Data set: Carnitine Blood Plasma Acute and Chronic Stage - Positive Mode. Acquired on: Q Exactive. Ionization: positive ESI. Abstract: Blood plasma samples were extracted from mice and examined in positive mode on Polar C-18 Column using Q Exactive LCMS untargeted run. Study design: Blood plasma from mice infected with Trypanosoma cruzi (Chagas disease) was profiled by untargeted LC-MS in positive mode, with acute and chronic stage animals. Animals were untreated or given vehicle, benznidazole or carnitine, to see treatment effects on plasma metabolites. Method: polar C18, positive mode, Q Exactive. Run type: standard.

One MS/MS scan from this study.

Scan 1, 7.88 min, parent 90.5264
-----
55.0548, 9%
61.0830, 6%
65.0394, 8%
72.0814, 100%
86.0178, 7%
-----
No confident match or formula.
